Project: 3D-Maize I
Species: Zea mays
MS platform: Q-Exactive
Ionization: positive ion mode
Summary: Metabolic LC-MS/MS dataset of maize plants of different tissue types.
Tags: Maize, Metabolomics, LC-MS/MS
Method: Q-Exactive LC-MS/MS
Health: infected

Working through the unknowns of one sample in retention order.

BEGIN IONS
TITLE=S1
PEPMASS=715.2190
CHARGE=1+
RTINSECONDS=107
150.0550 11 C8H8NO2+
178.0498 100 C9H8NO3+
179.0533 11
196.0604 27 C9H10NO4+
197.0638 3
END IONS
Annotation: Best ion formula, uncertain: C30H39N2O18+.
Possible structures for C15H19NO9 [2M+H]+ (probability): HMBOA + O-Hex, COc1ccc2c(c1)OC(OC1OC(CO)C(O)C(O)C1O)C(=O)N2 (0.30); COc1ccc2c(c1)OC(C1OC(CO)C(O)C(O)C1O)C(=O)N2O (0.03); CON1C(=O)C(OC2OC(CO)C(O)C(O)C2O)Oc2ccccc21 (0.03); other (0.64)

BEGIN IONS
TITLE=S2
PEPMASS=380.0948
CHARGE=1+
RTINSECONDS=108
185.0420 7 C6H10NaO5+
186.0453 1
200.0319 2 C9H7NNaO3+
218.0423 17 C9H9NNaO4+
219.0455 2
380.0950 100 C15H19NNaO9+ (precursor)
END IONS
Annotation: Likely HMBOA + O-Hex, COc1ccc2c(c1)OC(OC1OC(CO)C(O)C(O)C1O)C(=O)N2 or a close isomer (C15H19NO9, [M+Na]+).
Possible structures for C15H19NO9 [M+Na]+ (probability): HMBOA + O-Hex, COc1ccc2c(c1)OC(OC1OC(CO)C(O)C(O)C1O)C(=O)N2 (0.70); cyclo-dopa 5-O-glucoside, O=C(O)C1Cc2cc(OC3OC(CO)C(O)C(O)C3O)c(O)cc2N1 (0.08); O=C1Nc2ccc(CO)cc2OC1OC1OC(CO)C(O)C(O)C1O (0.03); other (0.19)

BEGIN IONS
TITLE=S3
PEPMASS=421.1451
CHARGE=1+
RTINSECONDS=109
137.0471 5
153.0542 5 C8H9O3+
181.0368 11 C8H7NO4+•
196.0603 54 C9H10NO4+
197.0638 7
209.0317 3
224.0552 100 C10H10NO5+
225.0588 15
242.0656 16 C10H12NO6+
243.0689 2
END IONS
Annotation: Likely COc1ccc2c(c1OC)OC(OC1OC(CO)C(O)C(O)C1O)C(=O)N2O or a close isomer (C16H21NO11, [M+NH4]+). Class: Organooxygen compounds.
Possible structures for C16H21NO11 [M+NH4]+ (probability): COc1ccc2c(c1OC)OC(OC1OC(CO)C(O)C(O)C1O)C(=O)N2O (0.72); other (0.28)

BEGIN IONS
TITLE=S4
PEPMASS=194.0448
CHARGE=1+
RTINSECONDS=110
95.0495 22 C6H7O+
110.0603 51 C6H8NO+
122.0601 11 C7H8NO+
138.0549 8 C7H8NO2+
149.0472 14 C8H7NO2+•
150.0549 67 C8H8NO2+
166.0498 90 C8H8NO3+
167.0533 9
178.0497 100
194.0447 92 C9H8NO4+ (precursor)
END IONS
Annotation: Ion formula C9H8NO4+; adduct and structure open.

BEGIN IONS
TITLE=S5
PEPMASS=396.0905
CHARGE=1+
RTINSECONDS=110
169.0466 3
185.0421 100 C6H10NaO5+
186.0454 8
203.0525 18 C6H12NaO6+
216.0265 3
231.0474 43 C7H12NaO7+
232.0509 5
234.0373 4
379.0876 5
396.0903 33 C15H19NNaO10+ (precursor)
END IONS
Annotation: Likely DIMBOA + O-Hex, COc1ccc2c(c1)OC(OC1OC(CO)C(O)C(O)C1O)C(=O)N2O or a close isomer (C15H19NO10, [M+Na]+).
Possible structures for C15H19NO10 [M+Na]+ (probability): DIMBOA + O-Hex, COc1ccc2c(c1)OC(OC1OC(CO)C(O)C(O)C1O)C(=O)N2O (0.85); other (0.15)

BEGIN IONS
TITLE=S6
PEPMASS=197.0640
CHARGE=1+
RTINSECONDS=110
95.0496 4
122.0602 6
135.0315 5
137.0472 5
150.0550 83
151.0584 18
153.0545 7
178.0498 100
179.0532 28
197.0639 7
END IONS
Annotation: [M+H]+ of C9H9NO4; best candidate, uncertain: 2-Hydroxy-7-methoxy-2H-1,4-benzoxazin-3(4H)-one, COc1ccc2c(c1)OC(O)C(=O)N2. The selected precursor is its M+1 isotope peak.

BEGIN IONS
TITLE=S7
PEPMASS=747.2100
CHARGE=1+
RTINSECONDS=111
110.0603 4 C6H8NO+
138.0551 4
166.0499 82 C8H8NO3+
167.0534 8
178.0499 27 C9H8NO3+
194.0448 100 C9H8NO4+
195.0483 11
196.0608 13 C9H10NO4+
212.0553 36 C9H10NO5+
213.0587 4
END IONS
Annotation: Best ion formula, uncertain: C30H39N2O20+. Class: Organooxygen compounds.
Possible structures for C15H19NO10 [2M+H]+ (probability): DIMBOA + O-Hex, COc1ccc2c(c1)OC(OC1OC(CO)C(O)C(O)C1O)C(=O)N2O (0.30); other (0.70)

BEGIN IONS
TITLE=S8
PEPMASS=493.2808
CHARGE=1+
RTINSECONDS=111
98.0968 11 C6H12N+
100.0761 7 C5H10NO+
119.0494 10 C8H7O+
155.1178 22 C8H15N2O+
229.2021 13 C11H25N4O+
251.0701 16 C16H11O3+
265.0857 38
266.0891 9
464.2544 8 C27H34N3O4+
493.2808 100 C28H37N4O4+ (precursor)
END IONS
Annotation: [M+H]+ of C28H36N4O4; a weak lead is O=C1C2c3cc(ccc3OC2c2ccc(O)cc2)C2CC(O)=NCCCN1CCCCNCCCN2 or something close to it. Class: 2-arylbenzofuran flavonoids.
Possible structures for C28H36N4O4 [M+H]+ (probability): O=C1C2c3cc(ccc3OC2c2ccc(O)cc2)C2CC(O)=NCCCN1CCCCNCCCN2 (0.35); O=C1CC2NCCCNCCCCN(CCCN1)C(=O)C=Cc1ccc(O)c(c1)Oc1ccc2cc1 (0.12); O=C1CC2NCCCNCCCCN(CCCN1)C(=O)C1c3c(cccc32)OC1c1ccc(O)cc1 (0.11); O=C1CC2NCCCCNCCCN(CCCN1)C(=O)C1c3cc2ccc3OC1c1ccc(O)cc1 (0.06); other (0.36)

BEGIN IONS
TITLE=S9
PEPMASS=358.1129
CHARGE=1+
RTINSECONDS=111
150.0550 20 C8H8NO2+
178.0498 100 C9H8NO3+
179.0533 12
196.0604 8 C9H10NO4+
END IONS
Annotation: Likely HMBOA + O-Hex, COc1ccc2c(c1)OC(OC1OC(CO)C(O)C(O)C1O)C(=O)N2 or a close isomer (C15H19NO9, [M+H]+).
Possible structures for C15H19NO9 [M+H]+ (probability): HMBOA + O-Hex, COc1ccc2c(c1)OC(OC1OC(CO)C(O)C(O)C1O)C(=O)N2 (0.75); COc1ccc2c(c1)OC(C1OC(CO)C(O)C(O)C1O)C(=O)N2O (0.03); other (0.22)

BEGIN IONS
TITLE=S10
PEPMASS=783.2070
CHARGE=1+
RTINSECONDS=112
185.0421 26
218.0457 10 C11H8NO4+
231.0475 12
248.0531 6 C10H11NNaO5+
380.0950 100
381.0984 20
410.1056 35
411.1221 8
426.1005 41
427.1040 8
END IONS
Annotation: Best ion formula, uncertain: C31H40N2NaO20+. This ion alone may not settle the call.

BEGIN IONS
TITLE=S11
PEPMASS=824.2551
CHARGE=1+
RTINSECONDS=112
137.0471 3
153.0549 3
181.0369 10 C8H7NO4+•
196.0604 58 C9H10NO4+
197.0636 7
224.0553 100 C10H10NO5+
225.0589 14
242.0657 54 C10H12NO6+
243.0691 7
END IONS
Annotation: Likely formula C16H21NO11 ([2M+NH4]+, ion C32H46N3O22+). This ion alone may not settle the call.

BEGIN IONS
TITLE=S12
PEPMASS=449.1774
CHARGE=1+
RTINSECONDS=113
153.0566 7
155.0703 26 C8H11O3+
166.0524 8
181.0370 10
196.0603 59 C9H10NO4+
209.0842 8
224.0553 100 C10H10NO5+
225.0628 14 C7H13O8+
242.0698 19 C13H10N2O3+•
433.2060 19
END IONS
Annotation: Likely formula C18H25NO11 ([M+NH4]+, ion C18H29N2O11+).

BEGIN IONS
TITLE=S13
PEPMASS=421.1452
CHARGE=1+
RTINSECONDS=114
137.0471 7
153.0543 7 C8H9O3+
168.0655 3
179.0575 3
181.0369 15 C8H7NO4+•
196.0604 68 C9H10NO4+
197.0638 8
224.0552 100 C10H10NO5+
225.0589 15
242.0657 15 C10H12NO6+
END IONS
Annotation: Likely COc1ccc2c(c1OC)OC(OC1OC(CO)C(O)C(O)C1O)C(=O)N2O or a close isomer (C16H21NO11, [M+NH4]+).
Possible structures for C16H21NO11 [M+NH4]+ (probability): COc1ccc2c(c1OC)OC(OC1OC(CO)C(O)C(O)C1O)C(=O)N2O (0.72); other (0.28)

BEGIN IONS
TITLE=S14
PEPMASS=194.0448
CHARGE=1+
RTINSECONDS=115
95.0496 16 C6H7O+
110.0603 39 C6H8NO+
122.0602 9 C7H8NO+
145.0284 11
149.0473 10 C8H7NO2+•
150.0549 68 C8H8NO2+
166.0498 66 C8H8NO3+
177.0546 16
178.0497 100
194.0447 70 C9H8NO4+ (precursor)
END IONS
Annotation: Ion formula C9H8NO4+; adduct and structure open.

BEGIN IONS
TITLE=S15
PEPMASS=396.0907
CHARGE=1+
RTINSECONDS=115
161.0449 3
177.0545 4
185.0421 100 C6H10NaO5+
186.0456 7
203.0526 18 C6H12NaO6+
216.0264 3
231.0474 43 C7H12NaO7+
232.0511 3
379.0873 4
396.0916 14 C15H19NNaO10+ (precursor)
END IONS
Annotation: Likely DIMBOA + O-Hex, COc1ccc2c(c1)OC(OC1OC(CO)C(O)C(O)C1O)C(=O)N2O or a close isomer (C15H19NO10, [M+Na]+).
Possible structures for C15H19NO10 [M+Na]+ (probability): DIMBOA + O-Hex, COc1ccc2c(c1)OC(OC1OC(CO)C(O)C(O)C1O)C(=O)N2O (0.85); other (0.15)

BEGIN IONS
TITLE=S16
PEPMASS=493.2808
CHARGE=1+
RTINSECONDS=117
98.0968 10 C6H12N+
119.0493 11 C8H7O+
120.0574 7 C8H8O+•
155.1178 22 C8H15N2O+
229.2021 12 C11H25N4O+
251.0700 15
265.0856 35
266.0889 8
464.2537 7 C27H34N3O4+
493.2805 100 C28H37N4O4+ (precursor)
END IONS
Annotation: [M+H]+ of C28H36N4O4; a weak lead is O=C1C2c3cc(ccc3OC2c2ccc(O)cc2)C2CC(O)=NCCCN1CCCCNCCCN2 or something close to it.
Possible structures for C28H36N4O4 [M+H]+ (probability): O=C1C2c3cc(ccc3OC2c2ccc(O)cc2)C2CC(O)=NCCCN1CCCCNCCCN2 (0.35); O=C1CC2NCCCNCCCCN(CCCN1)C(=O)C=Cc1ccc(O)c(c1)Oc1ccc2cc1 (0.12); O=C1CC2NCCCNCCCCN(CCCN1)C(=O)C1c3c(cccc32)OC1c1ccc(O)cc1 (0.11); O=C1CC2NCCCCNCCCN(CCCN1)C(=O)C1c3cc2ccc3OC1c1ccc(O)cc1 (0.06); other (0.36)

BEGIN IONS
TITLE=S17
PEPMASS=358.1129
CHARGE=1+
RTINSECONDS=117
150.0550 22 C8H8NO2+
151.0584 2
178.0498 100 C9H8NO3+
179.0532 12
196.0603 7 C9H10NO4+
END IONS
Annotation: Likely HMBOA + O-Hex, COc1ccc2c(c1)OC(OC1OC(CO)C(O)C(O)C1O)C(=O)N2 or a close isomer (C15H19NO9, [M+H]+).
Possible structures for C15H19NO9 [M+H]+ (probability): HMBOA + O-Hex, COc1ccc2c(c1)OC(OC1OC(CO)C(O)C(O)C1O)C(=O)N2 (0.75); COc1ccc2c(c1)OC(C1OC(CO)C(O)C(O)C1O)C(=O)N2O (0.03); other (0.22)

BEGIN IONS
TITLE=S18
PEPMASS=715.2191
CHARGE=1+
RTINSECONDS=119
150.0549 10 C8H8NO2+
178.0497 100 C9H8NO3+
179.0531 11
196.0603 29 C9H10NO4+
197.0637 3
END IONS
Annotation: Best ion formula, uncertain: C30H39N2O18+.
Possible structures for C15H19NO9 [2M+H]+ (probability): HMBOA + O-Hex, COc1ccc2c(c1)OC(OC1OC(CO)C(O)C(O)C1O)C(=O)N2 (0.30); COc1ccc2c(c1)OC(C1OC(CO)C(O)C(O)C1O)C(=O)N2O (0.03); CON1C(=O)C(OC2OC(CO)C(O)C(O)C2O)Oc2ccccc21 (0.03); other (0.64)

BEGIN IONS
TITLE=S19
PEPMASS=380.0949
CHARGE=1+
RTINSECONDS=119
185.0420 7 C6H10NaO5+
186.0461 1
200.0320 2 C9H7NNaO3+
203.0520 1
218.0423 16 C9H9NNaO4+
219.0454 2
380.0951 100 C15H19NNaO9+ (precursor)
END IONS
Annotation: Likely HMBOA + O-Hex, COc1ccc2c(c1)OC(OC1OC(CO)C(O)C(O)C1O)C(=O)N2 or a close isomer (C15H19NO9, [M+Na]+).
Possible structures for C15H19NO9 [M+Na]+ (probability): HMBOA + O-Hex, COc1ccc2c(c1)OC(OC1OC(CO)C(O)C(O)C1O)C(=O)N2 (0.70); cyclo-dopa 5-O-glucoside, O=C(O)C1Cc2cc(OC3OC(CO)C(O)C(O)C3O)c(O)cc2N1 (0.08); O=C1Nc2ccc(CO)cc2OC1OC1OC(CO)C(O)C(O)C1O (0.03); other (0.19)

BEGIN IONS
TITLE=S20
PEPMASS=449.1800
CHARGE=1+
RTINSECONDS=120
153.0566 6
155.0701 11 C8H11O3+
181.0370 11 C8H7NO4+•
196.0604 55 C9H10NO4+
197.0640 7
208.0604 6 C10H10NO4+
224.0553 100 C10H10NO5+
225.0591 15
242.0655 18 C10H12NO6+
433.2075 13
END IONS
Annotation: Likely formula C18H25NO11 ([M+NH4]+, ion C18H29N2O11+).

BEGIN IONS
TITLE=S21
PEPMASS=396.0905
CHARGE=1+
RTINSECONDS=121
161.0448 4 C6H9O5+
169.0471 4
185.0421 100 C6H10NaO5+
186.0456 8
203.0526 18 C6H12NaO6+
216.0266 3
231.0474 41 C7H12NaO7+
232.0508 4
379.0869 4
396.0909 12 C15H19NNaO10+ (precursor)
END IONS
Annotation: Likely DIMBOA + O-Hex, COc1ccc2c(c1)OC(OC1OC(CO)C(O)C(O)C1O)C(=O)N2O or a close isomer (C15H19NO10, [M+Na]+).
Possible structures for C15H19NO10 [M+Na]+ (probability): DIMBOA + O-Hex, COc1ccc2c(c1)OC(OC1OC(CO)C(O)C(O)C1O)C(=O)N2O (0.86); other (0.14)

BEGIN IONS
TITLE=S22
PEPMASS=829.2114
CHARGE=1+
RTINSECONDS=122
185.0420 61
186.0456 4
191.0552 13 C7H11O6+
203.0525 14
231.0473 33
232.0509 2
246.0367 3
409.0985 3
426.1003 100
427.1038 20
END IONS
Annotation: Best ion formula, uncertain: C32H42N2NaO22+. Class: Organooxygen compounds.

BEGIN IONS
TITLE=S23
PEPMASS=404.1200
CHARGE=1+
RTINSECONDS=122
137.0471 13 C7H7NO2+•
153.0545 10 C8H9O3+
179.0575 6
181.0368 21 C8H7NO4+•
196.0603 76 C9H10NO4+
197.0637 10
208.0603 30 C10H10NO4+
224.0552 100 C10H10NO5+
225.0589 15
242.0654 4 C10H12NO6+
END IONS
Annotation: [M+H]+ of C16H21NO11; a weak lead is COc1ccc2c(c1OC)OC(OC1OC(CO)C(O)C(O)C1O)C(=O)N2O or something close to it.
Possible structures for C16H21NO11 [M+H]+ (probability): COc1ccc2c(c1OC)OC(OC1OC(CO)C(O)C(O)C1O)C(=O)N2O (0.58); COc1cc2c(cc1OC)N(O)C(=O)C(OC1OC(CO)C(O)C(O)C1O)O2 (in silico) (0.03); other (0.39)

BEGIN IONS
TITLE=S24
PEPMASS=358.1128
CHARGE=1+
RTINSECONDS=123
124.0395 3
150.0550 20 C8H8NO2+
178.0499 100 C9H8NO3+
179.0533 12
196.0605 7 C9H10NO4+
END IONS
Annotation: Likely HMBOA + O-Hex, COc1ccc2c(c1)OC(OC1OC(CO)C(O)C(O)C1O)C(=O)N2 or a close isomer (C15H19NO9, [M+H]+).
Possible structures for C15H19NO9 [M+H]+ (probability): HMBOA + O-Hex, COc1ccc2c(c1)OC(OC1OC(CO)C(O)C(O)C1O)C(=O)N2 (0.75); COc1ccc2c(c1)OC(C1OC(CO)C(O)C(O)C1O)C(=O)N2O (0.03); other (0.22)

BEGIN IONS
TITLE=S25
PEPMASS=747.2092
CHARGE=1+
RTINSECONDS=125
95.0497 3
110.0604 5 C6H8NO+
123.0443 3
138.0550 4 C7H8NO2+
166.0499 89 C8H8NO3+
167.0532 8
194.0448 100 C9H8NO4+
195.0482 11
212.0553 34 C9H10NO5+
213.0587 4
END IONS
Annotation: Best ion formula, uncertain: C30H39N2O20+. Class: Organooxygen compounds.
Possible structures for C15H19NO10 [2M+H]+ (probability): DIMBOA + O-Hex, COc1ccc2c(c1)OC(OC1OC(CO)C(O)C(O)C1O)C(=O)N2O (0.30); other (0.70)

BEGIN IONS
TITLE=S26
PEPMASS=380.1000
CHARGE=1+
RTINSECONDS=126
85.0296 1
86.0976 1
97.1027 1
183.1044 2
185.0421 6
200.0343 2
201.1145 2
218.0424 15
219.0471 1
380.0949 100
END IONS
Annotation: Fragments with one fitting formula: 86.0976 C5H12N+, 85.0296 C4H5O2+. Formula candidates: C14H22NO9S+, score 0.30. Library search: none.

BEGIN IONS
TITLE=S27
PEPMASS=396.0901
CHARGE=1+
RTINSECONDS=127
85.0291 9 C4H5O2+
127.0392 9 C6H7O3+
147.0444 8 C9H7O2+
149.0599 11 C9H9O2+
185.0421 100 C6H10NaO5+
186.0458 8
203.0525 16 C6H12NaO6+
231.0475 42 C7H12NaO7+
235.0941 9 C11H16NaO4+
396.0895 14 C15H19NNaO10+ (precursor)
END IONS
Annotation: [M+Na]+ of C15H19NO10; a weak lead is DIMBOA + O-Hex, COc1ccc2c(c1)OC(OC1OC(CO)C(O)C(O)C1O)C(=O)N2O or something close to it. This scan alone may not settle the call.
Possible structures for C15H19NO10 [M+Na]+ (probability): DIMBOA + O-Hex, COc1ccc2c(c1)OC(OC1OC(CO)C(O)C(O)C1O)C(=O)N2O (0.66); other (0.34)

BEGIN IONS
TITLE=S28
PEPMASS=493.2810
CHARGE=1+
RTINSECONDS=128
98.0968 9 C6H12N+
119.0494 10 C8H7O+
120.0575 7 C8H8O+•
155.1178 23 C8H15N2O+
229.2022 13 C11H25N4O+
251.0701 15
265.0857 37
266.0891 9
464.2541 8 C27H34N3O4+
493.2809 100 C28H37N4O4+ (precursor)
END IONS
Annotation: [M+H]+ of C28H36N4O4; a weak lead is O=C1C2c3cc(ccc3OC2c2ccc(O)cc2)C2CC(O)=NCCCN1CCCCNCCCN2 or something close to it. Class: 2-arylbenzofuran flavonoids.
Possible structures for C28H36N4O4 [M+H]+ (probability): O=C1C2c3cc(ccc3OC2c2ccc(O)cc2)C2CC(O)=NCCCN1CCCCNCCCN2 (0.35); O=C1CC2NCCCNCCCCN(CCCN1)C(=O)C=Cc1ccc(O)c(c1)Oc1ccc2cc1 (0.12); O=C1CC2NCCCNCCCCN(CCCN1)C(=O)C1c3c(cccc32)OC1c1ccc(O)cc1 (0.11); O=C1CC2NCCCCNCCCN(CCCN1)C(=O)C1c3cc2ccc3OC1c1ccc(O)cc1 (0.06); other (0.36)

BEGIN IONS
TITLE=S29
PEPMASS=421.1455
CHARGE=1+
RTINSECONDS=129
85.0290 3
137.0472 7
153.0545 6 C8H9O3+
181.0369 14 C8H7NO4+•
196.0604 69 C9H10NO4+
197.0638 8
224.0553 100 C10H10NO5+
225.0589 15
242.0657 17 C10H12NO6+
243.0689 3
END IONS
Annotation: Likely COc1ccc2c(c1OC)OC(OC1OC(CO)C(O)C(O)C1O)C(=O)N2O or a close isomer (C16H21NO11, [M+NH4]+). Class: Organooxygen compounds.
Possible structures for C16H21NO11 [M+NH4]+ (probability): COc1ccc2c(c1OC)OC(OC1OC(CO)C(O)C(O)C1O)C(=O)N2O (0.72); other (0.28)

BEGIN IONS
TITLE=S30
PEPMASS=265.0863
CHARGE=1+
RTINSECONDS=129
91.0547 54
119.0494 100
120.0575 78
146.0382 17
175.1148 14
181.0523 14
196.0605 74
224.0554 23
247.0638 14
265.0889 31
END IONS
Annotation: Ion formula C17H13O3+; adduct and structure open. This scan alone may not settle the call.

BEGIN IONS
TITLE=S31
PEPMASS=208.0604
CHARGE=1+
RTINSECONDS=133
95.0496 40 C6H7O+
120.0446 60 C7H6NO+
149.0491 71
149.0615 26
150.0187 24 C7H4NO3+
165.0421 82 C8H7NO3+•
166.0499 100 C8H8NO3+
178.0499 40 C9H8NO3+
180.0655 70 C9H10NO3+
208.0603 38 C10H10NO4+ (precursor)
END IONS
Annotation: Ion formula C10H10NO4+; adduct and structure open. This scan alone may not settle the call.

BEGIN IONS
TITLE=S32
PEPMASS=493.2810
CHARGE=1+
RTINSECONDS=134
98.0968 9 C6H12N+
119.0494 11 C8H7O+
120.0575 7 C8H8O+•
155.1178 22 C8H15N2O+
229.2021 12 C11H25N4O+
251.0700 15
265.0857 37
266.0892 9
464.2542 8 C27H34N3O4+
493.2807 100 C28H37N4O4+ (precursor)
END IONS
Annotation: [M+H]+ of C28H36N4O4; a weak lead is O=C1C2c3cc(ccc3OC2c2ccc(O)cc2)C2CC(O)=NCCCN1CCCCNCCCN2 or something close to it. Class: 2-arylbenzofuran flavonoids.
Possible structures for C28H36N4O4 [M+H]+ (probability): O=C1C2c3cc(ccc3OC2c2ccc(O)cc2)C2CC(O)=NCCCN1CCCCNCCCN2 (0.35); O=C1CC2NCCCNCCCCN(CCCN1)C(=O)C=Cc1ccc(O)c(c1)Oc1ccc2cc1 (0.12); O=C1CC2NCCCNCCCCN(CCCN1)C(=O)C1c3c(cccc32)OC1c1ccc(O)cc1 (0.11); O=C1CC2NCCCCNCCCN(CCCN1)C(=O)C1c3cc2ccc3OC1c1ccc(O)cc1 (0.06); other (0.36)

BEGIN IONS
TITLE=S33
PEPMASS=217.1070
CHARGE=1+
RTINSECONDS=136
83.0497 15 C5H7O+
89.0602 12 C4H9O2+
101.0601 15 C5H9O2+
111.0443 61 C6H7O2+
129.0547 25 C6H9O3+
155.0702 100 C8H11O3+
173.0808 97 C8H13O4+
174.0842 11
199.0964 11 C10H15O4+
217.1069 76 C10H17O5+ (precursor)
END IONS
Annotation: [M+H]+ of C10H16O5; a weak lead is Lactone G (AA-DEG), O=C1CCCCC(=O)OCCOCCO1 or something close to it.
Possible structures for C10H16O5 [M+H]+ (probability): Lactone G (AA-DEG), O=C1CCCCC(=O)OCCOCCO1 (0.31); other (0.69)

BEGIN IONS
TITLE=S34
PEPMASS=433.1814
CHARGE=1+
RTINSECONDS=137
166.0498 100 C8H8NO3+
167.0533 10
181.0369 7
194.0447 20 C9H8NO4+
195.0522 9
196.0603 46 C9H10NO4+
208.0603 9 C10H10NO4+
224.0552 17 C10H10NO5+
225.0611 5
226.0713 7 C10H12NO5+
END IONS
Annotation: Likely formula C18H25NO10 ([M+NH4]+, ion C18H29N2O10+).
